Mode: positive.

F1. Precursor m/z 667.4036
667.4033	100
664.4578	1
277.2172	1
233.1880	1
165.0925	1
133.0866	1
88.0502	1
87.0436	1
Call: [M+Na]+ of C34H60O11; a weak lead is CCCCCCCCc1ccc(OCCOCCOCCOCCOCCOCCOCCOCCOCCOC(C)=O)cc1 or something close to it. Another ion of the same compound would help confirm this. Elutes at 428 s.
Peak assignments: 87.0436 = C4H7O2+; 133.0866 = C6H13O3+; 165.0925 = C10H13O2+; 233.1880 = C14H26NaO+; 277.2172 = C18H29O2+; 667.4033 = precursor

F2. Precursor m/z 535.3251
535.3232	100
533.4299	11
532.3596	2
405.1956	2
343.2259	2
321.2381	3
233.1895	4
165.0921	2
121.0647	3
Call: Ion formula probably C28H48NaO8+. This scan alone may not settle the call. Elutes at 435 s.

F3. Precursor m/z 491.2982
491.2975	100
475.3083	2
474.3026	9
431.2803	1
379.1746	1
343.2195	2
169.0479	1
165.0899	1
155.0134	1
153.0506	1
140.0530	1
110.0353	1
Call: Ion formula probably C26H44NaO7+. This scan alone may not settle the call. Elutes at 435 s.

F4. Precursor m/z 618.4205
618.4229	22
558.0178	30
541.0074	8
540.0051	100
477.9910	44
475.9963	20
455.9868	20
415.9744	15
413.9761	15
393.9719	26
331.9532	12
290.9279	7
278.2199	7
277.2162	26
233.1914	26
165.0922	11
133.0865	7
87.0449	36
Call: The ion is C32H60NO10+. Much of the strong signal is not assigned to this ion. Elutes at 430 s.

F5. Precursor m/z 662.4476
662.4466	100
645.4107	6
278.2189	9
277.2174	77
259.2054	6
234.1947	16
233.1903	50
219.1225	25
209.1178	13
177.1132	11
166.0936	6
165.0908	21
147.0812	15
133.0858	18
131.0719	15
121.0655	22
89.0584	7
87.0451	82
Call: [M+NH4]+ of C34H60O11; a weak lead is CCCCCCCCc1ccc(OCCOCCOCCOCCOCCOCCOCCOCCOCCOC(C)=O)cc1 or something close to it. Elutes at 428 s.
Peak assignments: 87.0451 = C4H7O2+; 121.0655 = C8H9O+; 133.0858 = C6H13O3+; 147.0812 = C10H11O+; 165.0908 = C10H13O2+; 177.1132 = C8H17O4+; 209.1178 = C12H17O3+; 219.1225 = C10H19O5+; 233.1903 = C16H25O+; 259.2054 = C18H27O+; 277.2174 = C18H29O2+; 662.4466 = precursor
Ranked candidates for C34H60O11 [M+NH4]+: CCCCCCCCc1ccc(OCCOCCOCCOCCOCCOCCOCCOCCOCCOC(C)=O)cc1 (22%); CC(=O)OCCOCCOCCOCCOCCOCCOCCOCCOCCOc1ccc(C(C)(C)CC(C)(C)C)cc1 (in silico) (6%); other (72%)

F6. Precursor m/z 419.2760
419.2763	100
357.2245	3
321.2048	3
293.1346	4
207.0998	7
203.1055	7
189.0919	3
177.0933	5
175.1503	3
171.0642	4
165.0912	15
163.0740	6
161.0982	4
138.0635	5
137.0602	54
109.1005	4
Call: Ion formula probably C23H40NaO5+. Another ion of the same compound would help confirm this. Elutes at 427 s.
Peak assignments: 109.1005 = C8H13+; 137.0602 = C8H9O2+; 163.0740 = C8H12NaO2+; 165.0912 = C10H13O2+; 171.0642 = C6H12NaO4+; 189.0919 = C12H13O2+; 203.1055 = C11H16NaO2+; 207.0998 = C10H16NaO3+; 321.2048 = C17H30NaO4+; 419.2763 = precursor

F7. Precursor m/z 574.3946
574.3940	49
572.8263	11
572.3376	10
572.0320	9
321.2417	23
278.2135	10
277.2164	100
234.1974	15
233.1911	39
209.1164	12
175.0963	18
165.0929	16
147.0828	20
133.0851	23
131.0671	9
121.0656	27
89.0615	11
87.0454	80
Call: [M+NH4]+ of C30H52O9; best candidate, uncertain: CCCCCCCCc1ccc(OCCOCCOCCOCCOCCOCCOCCOC(C)=O)cc1. This scan alone may not settle the call. Elutes at 432 s.
Peak assignments: 121.0656 = C8H9O+; 175.0963 = C8H15O4+; 233.1911 = C16H25O+; 277.2164 = C18H29O2+; 278.2135 = C17H28NO2+; 574.3940 = precursor
Ranked candidates for C30H52O9 [M+NH4]+: CCCCCCCCc1ccc(OCCOCCOCCOCCOCCOCCOCCOC(C)=O)cc1 (51%); other (49%)

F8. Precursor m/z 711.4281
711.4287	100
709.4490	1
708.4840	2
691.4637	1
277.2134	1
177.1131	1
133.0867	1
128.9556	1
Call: The ion is C36H64NaO12+. Another ion of the same compound would help confirm this. Elutes at 426 s.

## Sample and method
Organism or sample type: Homo sapiens
Acquired on: maXis
Preparation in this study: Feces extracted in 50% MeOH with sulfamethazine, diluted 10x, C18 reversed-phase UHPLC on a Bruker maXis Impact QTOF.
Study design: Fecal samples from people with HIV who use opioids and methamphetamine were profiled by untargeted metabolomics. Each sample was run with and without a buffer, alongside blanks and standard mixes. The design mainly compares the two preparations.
Run details: method: C18 RP-UHPLC, Bruker maXis Impact; material: feces; extract: 50% methanol; clinical group: HIV infection with opioid and methamphetamine addiction; treatment: with buffer
Study: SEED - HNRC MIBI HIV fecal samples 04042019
